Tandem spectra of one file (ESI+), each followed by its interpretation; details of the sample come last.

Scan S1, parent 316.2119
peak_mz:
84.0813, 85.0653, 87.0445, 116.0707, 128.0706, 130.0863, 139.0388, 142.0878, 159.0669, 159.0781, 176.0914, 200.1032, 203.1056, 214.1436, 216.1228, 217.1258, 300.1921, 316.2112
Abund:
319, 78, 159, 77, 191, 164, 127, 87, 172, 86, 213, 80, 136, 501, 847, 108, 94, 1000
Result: C16H30NO5+; most likely C16H29NO5 as [M+H]+. No structure assigned. A better scan would help confirm this. Estimated probability 0.77. RT = 1.4 min.
Peak assignments: 84.0813: C5H10N+ | 85.0653: C5H9O+ | 87.0445: C4H7O2+ | 116.0707: C5H10NO2+ | 128.0706: C6H10NO2+ | 130.0863: C6H12NO2+ | 139.0388: C7H7O3+ | 176.0914: C7H14NO4+ | 214.1436: C11H20NO3+ | 216.1228: C10H18NO4+ | 316.2112: C16H30NO5+ precursor
Ranked candidates for C16H29NO5 [M+H]+: COC(=O)CCC(=O)OCCN1C(C)(C)CC(O)CC1(C)C, p=0.28 | C=C(CC(=O)OC)OOCCN1C(C)(C)CC(O)CC1(C)C, p=0.15 | something else, p=0.57

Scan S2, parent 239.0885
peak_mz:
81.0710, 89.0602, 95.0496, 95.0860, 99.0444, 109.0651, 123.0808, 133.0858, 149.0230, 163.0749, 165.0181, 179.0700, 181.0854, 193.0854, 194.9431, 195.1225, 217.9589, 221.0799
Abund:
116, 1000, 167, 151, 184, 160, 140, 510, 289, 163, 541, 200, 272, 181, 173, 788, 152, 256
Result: By mass alone: 133.0858 C6H13O3+, 109.0651 C7H9O+, 99.0444 C5H7O2+, 95.0860 C7H11+, 95.0496 C6H7O+, 89.0602 C4H9O2+. No formula scored well. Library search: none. RT = 1.4 min

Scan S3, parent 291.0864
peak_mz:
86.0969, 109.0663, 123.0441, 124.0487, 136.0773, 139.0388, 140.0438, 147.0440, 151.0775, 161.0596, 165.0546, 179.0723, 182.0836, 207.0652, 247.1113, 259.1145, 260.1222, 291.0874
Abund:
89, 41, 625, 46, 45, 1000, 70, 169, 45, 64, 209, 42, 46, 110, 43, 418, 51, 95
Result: [M+H]+ of C15H14O6, probably epicatechin, Oc1cc(O)c2c(c1)OC(c1ccc(O)c(O)c1)C(O)C2. Class: Flavonoids. Estimated probability 0.81. RT = 1.4 min.
Peak assignments: 123.0441: C7H7O2+ | 139.0388: C7H7O3+ | 147.0440: C9H7O2+ | 161.0596: C10H9O2+ | 165.0546: C9H9O3+ | 207.0652: C11H11O4+ (loss of C4H4O2) | 291.0874: C15H15O6+ precursor
Ranked candidates for C15H14O6 [M+H]+: epicatechin, Oc1cc(O)c2c(c1)OC(c1ccc(O)c(O)c1)C(O)C2, p=0.81 | Oc1cc(O)c(CC2OC2c2ccc(O)c(O)c2)c(O)c1, p=0.03 | something else, p=0.16

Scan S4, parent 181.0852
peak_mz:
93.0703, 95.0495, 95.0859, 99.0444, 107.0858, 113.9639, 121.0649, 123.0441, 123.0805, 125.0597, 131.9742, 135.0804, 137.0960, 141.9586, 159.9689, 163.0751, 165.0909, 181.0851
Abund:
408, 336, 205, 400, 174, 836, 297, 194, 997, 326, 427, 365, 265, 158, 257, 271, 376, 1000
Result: Ion formula probably C10H13O3+. Estimated probability 0.88. RT = 1.4 min.
Peak assignments: 93.0703: C7H9+ (loss of C3H4O3) | 95.0495: C6H7O+ (loss of C4H6O2) | 95.0859: C7H11+ (loss of C3H2O3) | 99.0444: C5H7O2+ (loss of C5H6O) | 107.0858: C8H11+ (loss of C2H2O3) | 121.0649: C8H9O+ (loss of C2H4O2) | 123.0441: C7H7O2+ (loss of C3H6O) | 125.0597: C7H9O2+ (loss of C3H4O) | 135.0804: C9H11O+ (loss of CH2O2) | 137.0960: C9H13O+ (loss of CO2) | 163.0751: C10H11O2+ (loss of H2O) | 181.0851: C10H13O3+ precursor

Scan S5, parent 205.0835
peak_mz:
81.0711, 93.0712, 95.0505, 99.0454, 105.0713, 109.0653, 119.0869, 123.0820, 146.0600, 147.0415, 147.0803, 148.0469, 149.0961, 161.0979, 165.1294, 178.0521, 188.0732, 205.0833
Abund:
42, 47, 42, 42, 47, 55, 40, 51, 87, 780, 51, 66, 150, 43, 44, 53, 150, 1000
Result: C10H14NaO3+; most likely C10H14O3 as [M+Na]+. No structure assigned. This ion alone may not settle the call. Estimated probability 0.79. RT = 1.4 min.
Peak assignments: 109.0653: C7H9O+ (loss of C3H5NaO2) | 147.0415: C7H8NaO2+ (loss of C3H6O) | 147.0803: C10H11O+ (loss of H3NaO2) | 205.0833: C10H14NaO3+ precursor

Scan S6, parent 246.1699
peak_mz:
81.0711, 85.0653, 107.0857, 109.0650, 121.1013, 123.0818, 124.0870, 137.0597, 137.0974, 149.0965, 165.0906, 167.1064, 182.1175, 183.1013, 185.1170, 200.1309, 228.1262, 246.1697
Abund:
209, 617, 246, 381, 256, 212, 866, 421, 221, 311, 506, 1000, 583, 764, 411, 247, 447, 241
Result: Ion formula probably C12H24NO4+. RT = 1.4 min

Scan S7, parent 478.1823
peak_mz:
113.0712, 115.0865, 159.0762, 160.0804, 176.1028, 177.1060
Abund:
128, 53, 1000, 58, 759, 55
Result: By mass alone: 159.0762 C6H11N2O3+, 115.0865 C5H11N2O+, 113.0712 C5H9N2O+. No formula scored well. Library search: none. RT = 1.4 min

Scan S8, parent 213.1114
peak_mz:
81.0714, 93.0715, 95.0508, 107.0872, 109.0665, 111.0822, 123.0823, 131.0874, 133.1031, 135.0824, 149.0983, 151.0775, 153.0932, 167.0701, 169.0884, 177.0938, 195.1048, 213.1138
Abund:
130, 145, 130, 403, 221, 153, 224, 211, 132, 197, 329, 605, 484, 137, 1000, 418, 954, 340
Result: Ion formula C11H17O4+; adduct and structure open. A better scan would help confirm this. Some main peaks are unassigned, so the spectrum may be mixed. RT = 1.5 min

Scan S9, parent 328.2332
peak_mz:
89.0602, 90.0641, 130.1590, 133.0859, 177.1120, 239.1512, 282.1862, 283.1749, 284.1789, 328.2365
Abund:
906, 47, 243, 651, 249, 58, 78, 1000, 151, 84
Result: Ion formula probably C14H34NO7+. Class: Organooxygen compounds. Estimated probability 0.90. RT = 1.5 min.
Peak assignments: 89.0602: C4H9O2+ | 133.0859: C6H13O3+ | 177.1120: C8H17O4+ | 283.1749: C12H27O7+ (loss of C2H7N) | 328.2365: C14H34NO7+ precursor

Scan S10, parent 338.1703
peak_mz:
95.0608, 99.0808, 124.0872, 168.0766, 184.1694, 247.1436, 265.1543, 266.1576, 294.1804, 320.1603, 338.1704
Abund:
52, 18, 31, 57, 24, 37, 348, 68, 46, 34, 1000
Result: Ion formula probably C16H24N3O5+. Estimated probability 0.66. RT = 1.5 min.
Peak assignments: 95.0608: C5H7N2+ | 99.0808: C6H11O+ | 124.0872: C6H10N3+ | 168.0766: C7H10N3O2+ | 247.1436: C14H19N2O2+ (loss of C2H5NO3) | 265.1543: C14H21N2O3+ (loss of C2H3NO2) | 294.1804: C15H24N3O3+ (loss of CO2) | 320.1603: C16H22N3O4+ (loss of H2O) | 338.1704: C16H24N3O5+ precursor

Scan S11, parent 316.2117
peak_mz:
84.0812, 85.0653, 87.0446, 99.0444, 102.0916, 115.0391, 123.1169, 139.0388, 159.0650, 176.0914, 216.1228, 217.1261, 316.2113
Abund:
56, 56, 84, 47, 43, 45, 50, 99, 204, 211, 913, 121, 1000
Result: [M+H]+ of C16H29NO5; best candidate, uncertain: COC(=O)CCC(=O)OCCN1C(C)(C)CC(O)CC1(C)C. Estimated probability 0.64. RT = 1.5 min.
Peak assignments: 84.0812: C5H10N+ | 85.0653: C5H9O+ | 87.0446: C4H7O2+ | 99.0444: C5H7O2+ | 102.0916: C5H12NO+ | 115.0391: C5H7O3+ | 123.1169: C9H15+ | 139.0388: C7H7O3+ | 159.0650: C7H11O4+ | 176.0914: C7H14NO4+ | 216.1228: C10H18NO4+ | 316.2113: C16H30NO5+ precursor
Ranked candidates for C16H29NO5 [M+H]+: COC(=O)CCC(=O)OCCN1C(C)(C)CC(O)CC1(C)C, p=0.64 | C=C(CC(=O)OC)OOCCN1C(C)(C)CC(O)CC1(C)C, p=0.06 | COC(=O)CCC(=O)OCCN1C(C)(C)CCC(O)C1(C)C, p=0.03 | something else, p=0.27

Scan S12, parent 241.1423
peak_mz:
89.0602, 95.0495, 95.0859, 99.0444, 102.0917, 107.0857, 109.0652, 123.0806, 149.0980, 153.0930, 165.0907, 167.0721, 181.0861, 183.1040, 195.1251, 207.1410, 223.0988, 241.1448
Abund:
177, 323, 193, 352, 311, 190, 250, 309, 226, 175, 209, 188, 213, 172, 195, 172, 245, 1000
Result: Ion formula C13H21O4+; adduct and structure open. A better scan would help confirm this. RT = 1.5 min

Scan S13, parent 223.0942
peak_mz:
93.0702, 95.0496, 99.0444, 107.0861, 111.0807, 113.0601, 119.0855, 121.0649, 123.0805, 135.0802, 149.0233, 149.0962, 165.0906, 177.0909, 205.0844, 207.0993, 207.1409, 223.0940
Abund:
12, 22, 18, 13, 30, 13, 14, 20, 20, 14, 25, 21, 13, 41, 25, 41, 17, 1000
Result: Ion formula probably C10H16NaO4+. Estimated probability 0.69. RT = 1.5 min.
Peak assignments: 93.0702: C7H9+ | 95.0496: C6H7O+ | 99.0444: C5H7O2+ | 107.0861: C8H11+ | 111.0807: C7H11O+ | 113.0601: C6H9O2+ | 119.0855: C9H11+ | 121.0649: C8H9O+ | 135.0802: C9H11O+ (loss of CH5NaO3) | 149.0962: C10H13O+ (loss of H3NaO3) | 165.0906: C10H13O2+ (loss of H3NaO2) | 205.0844: C10H14NaO3+ (loss of H2O) | 223.0940: C10H16NaO4+ precursor

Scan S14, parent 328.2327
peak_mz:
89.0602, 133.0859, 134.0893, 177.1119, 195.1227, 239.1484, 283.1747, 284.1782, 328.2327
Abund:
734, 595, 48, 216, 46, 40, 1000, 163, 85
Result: [M+NH4]+ of C14H30O7; best candidate, uncertain: CCOCCOCCOCCOCCOCCOCCO. Class: Organooxygen compounds. Estimated probability 0.62. RT = 1.6 min.
Peak assignments: 89.0602: C4H9O2+ | 133.0859: C6H13O3+ | 177.1119: C8H17O4+ | 195.1227: C8H19O5+ | 239.1484: C10H23O6+ (loss of C4H11NO) | 283.1747: C12H27O7+ (loss of C2H7N) | 328.2327: C14H34NO7+ precursor
Ranked candidates for C14H30O7 [M+NH4]+: CCOCCOCCOCCOCCOCCOCCO, p=0.62 | something else, p=0.38

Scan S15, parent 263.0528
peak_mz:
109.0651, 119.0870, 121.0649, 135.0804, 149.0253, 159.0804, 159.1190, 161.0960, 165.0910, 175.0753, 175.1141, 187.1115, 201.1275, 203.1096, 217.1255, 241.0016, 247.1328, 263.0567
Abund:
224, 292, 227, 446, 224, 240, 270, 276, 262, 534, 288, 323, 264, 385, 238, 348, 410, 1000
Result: By mass alone: 135.0804 C9H11O+, 121.0649 C8H9O+, 109.0651 C7H9O+. No formula scored well. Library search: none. RT = 1.6 min

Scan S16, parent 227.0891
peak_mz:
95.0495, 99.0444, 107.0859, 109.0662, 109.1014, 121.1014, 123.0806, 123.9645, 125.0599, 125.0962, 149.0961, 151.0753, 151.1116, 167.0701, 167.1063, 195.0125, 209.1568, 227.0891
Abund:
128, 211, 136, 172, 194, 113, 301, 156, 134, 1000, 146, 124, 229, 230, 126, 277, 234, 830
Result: C9H16NaO5+; most likely C9H16O5 as [M+Na]+. No structure assigned. This ion alone may not settle the call. Estimated probability 0.88. RT = 1.6 min.
Peak assignments: 95.0495: C6H7O+ | 99.0444: C5H7O2+ | 107.0859: C8H11+ | 109.1014: C8H13+ | 125.0599: C7H9O2+ | 151.0753: C9H11O2+ (loss of H5NaO3) | 167.0701: C9H11O3+ (loss of H5NaO2) | 227.0891: C9H16NaO5+ precursor

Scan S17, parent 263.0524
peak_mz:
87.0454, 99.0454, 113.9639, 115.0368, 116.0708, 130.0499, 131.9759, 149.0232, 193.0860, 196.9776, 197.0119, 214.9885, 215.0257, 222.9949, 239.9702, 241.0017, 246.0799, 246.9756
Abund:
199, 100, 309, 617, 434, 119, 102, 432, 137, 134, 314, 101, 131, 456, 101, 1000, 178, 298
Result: By mass alone: 130.0499 C5H8NO3+, 116.0708 C5H10NO2+. No formula scored well. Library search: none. RT = 1.7 min

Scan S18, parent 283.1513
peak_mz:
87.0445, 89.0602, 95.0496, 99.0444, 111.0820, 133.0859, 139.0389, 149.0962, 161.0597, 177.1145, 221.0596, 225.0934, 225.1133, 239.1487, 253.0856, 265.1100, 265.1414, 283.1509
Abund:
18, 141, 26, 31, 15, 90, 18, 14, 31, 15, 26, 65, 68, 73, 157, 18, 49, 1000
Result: Ion formula probably C13H24NaO5+. RT = 1.8 min

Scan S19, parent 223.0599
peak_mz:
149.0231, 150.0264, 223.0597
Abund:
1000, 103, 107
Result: C11H11O5+; most likely C11H10O5 as [M+H]+. No structure assigned. Estimated probability 0.77. RT = 1.8 min.
Peak assignments: 149.0231: C8H5O3+ (loss of C3H6O2) | 223.0597: C11H11O5+ precursor
Ranked candidates for C11H10O5 [M+H]+: 2-(oxiran-2-ylmethoxycarbonyl)benzoic acid, O=C(O)c1ccccc1C(=O)OCC1CO1, p=0.08 | 4-hydroxy-4,5-dihydro-3H-2,6-benzodioxonine-1,7-dione, O=C1OCC(O)COC(=O)c2ccccc21, p=0.06 | something else, p=0.86

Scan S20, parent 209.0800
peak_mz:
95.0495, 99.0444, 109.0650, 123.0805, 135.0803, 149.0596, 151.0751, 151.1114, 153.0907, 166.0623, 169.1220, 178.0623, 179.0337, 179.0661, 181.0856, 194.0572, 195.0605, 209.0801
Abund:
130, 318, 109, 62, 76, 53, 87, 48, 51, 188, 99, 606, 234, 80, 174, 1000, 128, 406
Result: C11H13O4+; most likely C11H12O4 as [M+H]+. No structure assigned. Estimated probability 0.82. RT = 1.8 min.
Peak assignments: 95.0495: C6H7O+ | 99.0444: C5H7O2+ | 109.0650: C7H9O+ | 135.0803: C9H11O+ (loss of C2H2O3) | 149.0596: C9H9O2+ (loss of C2H4O2) | 151.0751: C9H11O2+ (loss of C2H2O2) | 153.0907: C9H13O2+ (loss of C2O2) | 166.0623: C9H10O3+• | 178.0623: C10H10O3+• | 179.0337: C9H7O4+ (loss of C2H6) | 181.0856: C10H13O3+ (loss of CO) | 194.0572: C10H10O4+• | 209.0801: C11H13O4+ precursor
Ranked candidates for C11H12O4 [M+H]+: 4,6,7-trimethoxy-1-benzofuran, COc1cc(OC)c2ccoc2c1OC, p=0.21 | 4,5,7-trimethoxy-2-benzofuran, COc1cc(OC)c2cocc2c1OC, p=0.04 | 4,5,6-trimethoxy-1-benzofuran, COc1cc2occc2c(OC)c1OC, p=0.04 | something else, p=0.71

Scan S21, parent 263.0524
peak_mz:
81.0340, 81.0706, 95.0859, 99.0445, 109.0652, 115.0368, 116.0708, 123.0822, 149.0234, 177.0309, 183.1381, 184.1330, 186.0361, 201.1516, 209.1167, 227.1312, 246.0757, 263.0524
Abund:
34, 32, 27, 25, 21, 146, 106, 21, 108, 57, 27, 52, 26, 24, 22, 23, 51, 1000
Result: Ion formula probably C11H12NaO6+. RT = 1.9 min

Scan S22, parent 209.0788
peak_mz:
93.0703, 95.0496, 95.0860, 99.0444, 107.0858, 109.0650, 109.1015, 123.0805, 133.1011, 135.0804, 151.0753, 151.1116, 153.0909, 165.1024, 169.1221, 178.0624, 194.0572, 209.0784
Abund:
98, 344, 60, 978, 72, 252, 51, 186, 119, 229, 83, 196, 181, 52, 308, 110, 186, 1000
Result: By mass alone: 135.0804 C9H11O+, 133.1011 C10H13+, 109.1015 C8H13+, 109.0650 C7H9O+, 107.0858 C8H11+, 99.0444 C5H7O2+, 95.0860 C7H11+, 95.0496 C6H7O+, 93.0703 C7H9+. No formula scored well. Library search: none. RT = 1.9 min

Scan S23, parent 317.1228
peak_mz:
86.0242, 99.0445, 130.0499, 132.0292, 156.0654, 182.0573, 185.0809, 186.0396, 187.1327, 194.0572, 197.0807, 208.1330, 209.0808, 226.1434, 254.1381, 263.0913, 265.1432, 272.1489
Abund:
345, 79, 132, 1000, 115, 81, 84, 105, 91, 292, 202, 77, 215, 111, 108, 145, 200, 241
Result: Ion formula C14H21O8+; adduct and structure open. A better scan would help confirm this. Some main peaks are unassigned, so the spectrum may be mixed. RT = 1.9 min

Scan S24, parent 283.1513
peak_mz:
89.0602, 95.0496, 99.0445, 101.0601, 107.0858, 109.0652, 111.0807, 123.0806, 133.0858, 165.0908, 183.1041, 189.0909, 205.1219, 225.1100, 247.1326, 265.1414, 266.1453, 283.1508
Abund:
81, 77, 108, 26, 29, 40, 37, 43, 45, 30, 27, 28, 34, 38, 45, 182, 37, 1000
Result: C13H24NaO5+; most likely C13H24O5 as [M+Na]+. No structure assigned. A better scan would help confirm this. Estimated probability 0.76. RT = 1.9 min.
Peak assignments: 89.0602: C4H9O2+ | 95.0496: C6H7O+ | 99.0445: C5H7O2+ | 101.0601: C5H9O2+ | 107.0858: C8H11+ | 109.0652: C7H9O+ | 111.0807: C7H11O+ | 133.0858: C6H13O3+ | 165.0908: C10H13O2+ | 205.1219: C13H17O2+ (loss of H7NaO3) | 225.1100: C10H18NaO4+ (loss of C3H6O) | 265.1414: C13H22NaO4+ (loss of H2O) | 283.1508: C13H24NaO5+ precursor

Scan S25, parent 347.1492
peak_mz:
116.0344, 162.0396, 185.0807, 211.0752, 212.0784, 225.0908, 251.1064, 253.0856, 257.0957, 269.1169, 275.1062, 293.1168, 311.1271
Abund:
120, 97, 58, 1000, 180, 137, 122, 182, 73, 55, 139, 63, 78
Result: [M+H]+ of C19H22O6; a weak lead is Oc1ccc2cc1-c1cc(ccc1O)CC(O)C(O)CC(O)C(O)C2 or something close to it. Estimated probability 0.51. RT = 2.0 min.
Peak assignments: 185.0807: C9H13O4+ | 211.0752: C14H11O2+ | 225.0908: C15H13O2+ | 251.1064: C17H15O2+ (loss of C2H8O4) | 253.0856: C16H13O3+ (loss of C3H10O3) | 257.0957: C19H13O+ (loss of H10O5) | 269.1169: C17H17O3+ (loss of C2H6O3) | 275.1062: C19H15O2+ (loss of H8O4) | 293.1168: C19H17O3+ (loss of 3 H2O) | 311.1271: C19H19O4+ (loss of 2 H2O)
Ranked candidates for C19H22O6 [M+H]+: Oc1ccc2cc1-c1cc(ccc1O)CC(O)C(O)CC(O)C(O)C2, p=0.35 | Oc1ccc2cc1-c1cc(ccc1O)CC(O)C(O)C(O)CC(O)C2, p=0.11 | something else, p=0.54

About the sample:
Source given for the study: environmental samples
Mass spectrometer: Q Exactive
This injection: material: surface swab; setting: roommates apartment; extract: 50% ethanol swab
Title: MS Human Habitat Group 4
